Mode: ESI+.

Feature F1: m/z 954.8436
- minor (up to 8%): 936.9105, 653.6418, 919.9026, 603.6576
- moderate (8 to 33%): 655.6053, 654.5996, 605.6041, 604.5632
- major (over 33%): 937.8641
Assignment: Ion formula probably C61H112NO6+. This scan alone may not settle the call. Much of the strong signal is not assigned to this ion. Elutes at 4235 s.

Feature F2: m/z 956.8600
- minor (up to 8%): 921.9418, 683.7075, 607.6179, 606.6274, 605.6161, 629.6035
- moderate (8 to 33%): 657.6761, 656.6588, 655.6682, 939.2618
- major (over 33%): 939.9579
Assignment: Ion formula probably C61H114NO6+. Much of the strong signal is not assigned to this ion. Elutes at 4278 s.

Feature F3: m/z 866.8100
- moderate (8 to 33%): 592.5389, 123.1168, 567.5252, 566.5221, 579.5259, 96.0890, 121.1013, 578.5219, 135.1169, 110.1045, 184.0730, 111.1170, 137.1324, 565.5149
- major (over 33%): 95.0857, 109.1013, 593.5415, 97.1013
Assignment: Ion formula probably C54H106NO6+. Elutes at 4276 s.

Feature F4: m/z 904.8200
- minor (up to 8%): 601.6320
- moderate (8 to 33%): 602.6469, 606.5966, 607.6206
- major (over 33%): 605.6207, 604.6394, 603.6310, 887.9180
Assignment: Ion formula probably C57H108NO6+. What was isolated is the M+2 isotope of that ion. Estimated probability 0.64. Elutes at 4263 s.

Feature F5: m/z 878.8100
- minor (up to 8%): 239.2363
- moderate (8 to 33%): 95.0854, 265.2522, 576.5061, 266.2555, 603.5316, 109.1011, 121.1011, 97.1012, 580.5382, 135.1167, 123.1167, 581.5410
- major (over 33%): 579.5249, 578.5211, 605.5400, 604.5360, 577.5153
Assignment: Ion formula probably C55H106NO6+. What was isolated is the M+2 isotope of that ion. Estimated probability 0.64. Elutes at 4263 s.

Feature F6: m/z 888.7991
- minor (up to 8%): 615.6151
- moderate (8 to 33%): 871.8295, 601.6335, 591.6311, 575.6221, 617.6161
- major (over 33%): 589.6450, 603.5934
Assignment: Composition C56H106NO6+; not identified further. This scan alone may not settle the call. Elutes at 4231 s.

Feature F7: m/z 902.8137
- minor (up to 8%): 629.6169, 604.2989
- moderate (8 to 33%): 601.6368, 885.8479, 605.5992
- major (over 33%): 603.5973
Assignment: Ion formula probably C57H108NO6+. Estimated probability 0.79. Elutes at 4266 s.

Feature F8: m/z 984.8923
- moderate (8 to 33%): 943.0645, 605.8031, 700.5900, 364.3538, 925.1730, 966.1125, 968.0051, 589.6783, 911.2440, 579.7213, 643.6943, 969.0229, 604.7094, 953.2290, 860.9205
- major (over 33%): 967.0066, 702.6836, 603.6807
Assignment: Ion formula probably C63H118NO6+. Elutes at 4266 s.

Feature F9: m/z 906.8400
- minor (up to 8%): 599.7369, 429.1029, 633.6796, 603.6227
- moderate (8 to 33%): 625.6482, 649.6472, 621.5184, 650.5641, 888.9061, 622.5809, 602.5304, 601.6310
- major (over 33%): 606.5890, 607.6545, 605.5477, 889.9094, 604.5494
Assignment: Ion formula probably C57H110NO6+. What was isolated is the M+2 isotope of that ion. Elutes at 4251 s.

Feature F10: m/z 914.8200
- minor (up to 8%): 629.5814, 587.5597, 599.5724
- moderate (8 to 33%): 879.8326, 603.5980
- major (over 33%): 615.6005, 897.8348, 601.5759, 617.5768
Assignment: Ion formula probably C58H108NO6+. This scan alone may not settle the call. Elutes at 4239 s.

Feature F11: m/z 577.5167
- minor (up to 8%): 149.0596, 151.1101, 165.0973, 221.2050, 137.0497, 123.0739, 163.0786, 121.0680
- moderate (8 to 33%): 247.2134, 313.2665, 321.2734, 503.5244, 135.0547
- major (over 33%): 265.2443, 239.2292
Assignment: Composition C37H69O4+; not identified further. This scan alone may not settle the call. Elutes at 4264 s.

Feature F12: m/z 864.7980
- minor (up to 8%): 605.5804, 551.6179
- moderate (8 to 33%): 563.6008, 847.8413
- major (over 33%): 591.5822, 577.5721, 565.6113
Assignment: Composition C54H106NO6+; not identified further. This scan alone may not settle the call. Elutes at 4270 s.

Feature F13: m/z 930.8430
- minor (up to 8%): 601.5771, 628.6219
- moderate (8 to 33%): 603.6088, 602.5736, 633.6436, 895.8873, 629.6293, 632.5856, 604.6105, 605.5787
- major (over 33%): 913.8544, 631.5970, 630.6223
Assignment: Ion formula probably C59H112NO6+. This scan alone may not settle the call. Elutes at 4268 s.

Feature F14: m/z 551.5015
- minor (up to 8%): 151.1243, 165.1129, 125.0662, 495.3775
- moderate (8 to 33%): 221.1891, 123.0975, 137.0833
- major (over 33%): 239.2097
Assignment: Composition C35H67O4+; not identified further. This scan alone may not settle the call. Elutes at 4252 s.

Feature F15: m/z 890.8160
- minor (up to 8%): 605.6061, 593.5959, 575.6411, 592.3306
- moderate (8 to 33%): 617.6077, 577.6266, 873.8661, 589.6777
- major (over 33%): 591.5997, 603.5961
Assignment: Ion formula probably C56H108NO6+. This scan alone may not settle the call. Elutes at 4272 s.

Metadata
Organism or sample type: Mus musculus
Mass spectrometer: LTQ Orbitrap Velos
Sample: material: lung; method: lipidomics LC-MS/MS positive mode, LTQ Orbitrap Velos; time: 1 days
Title: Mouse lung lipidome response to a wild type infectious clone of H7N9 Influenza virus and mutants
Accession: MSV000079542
